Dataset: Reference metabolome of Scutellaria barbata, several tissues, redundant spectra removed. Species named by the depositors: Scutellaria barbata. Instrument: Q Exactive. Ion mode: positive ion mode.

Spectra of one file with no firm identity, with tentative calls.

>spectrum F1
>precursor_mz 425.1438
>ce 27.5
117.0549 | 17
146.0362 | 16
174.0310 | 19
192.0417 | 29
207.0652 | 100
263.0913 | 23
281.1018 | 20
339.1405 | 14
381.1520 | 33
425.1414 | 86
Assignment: Losses from the precursor: C6H10O5 to 263.0913. By mass alone: 117.0549 C5H9O3+.

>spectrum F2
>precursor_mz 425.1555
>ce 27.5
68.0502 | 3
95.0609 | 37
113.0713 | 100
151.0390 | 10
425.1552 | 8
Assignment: Candidate ion formulas, none certain: C19H25N2O9+ (score 0.64, explains 87%). If right, neutral C19H24N2O9, [M+H]+. Under C19H25N2O9+: assigned ions: 151.0390 C8H7O3+, 113.0713 C5H9N2O+, 95.0609 C5H7N2+.

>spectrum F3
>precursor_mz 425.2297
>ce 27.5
57.0708 | 13 "C4H9+"
89.0602 | 16 "C4H9O2+"
98.9846 | 93 "H4O4P+"
110.9843 | 20 "CH4O4P+"
124.0394 | 40
133.0859 | 10 "C6H13O3+"
138.9790 | 33 "C2H4O5P+"
156.9894 | 11 "C2H6O6P+"
200.9792 | 100 "C3H6O8P+"
257.0422 | 21 "C7H14O8P+"
Assignment: Ion formula probably C19H38O8P+.
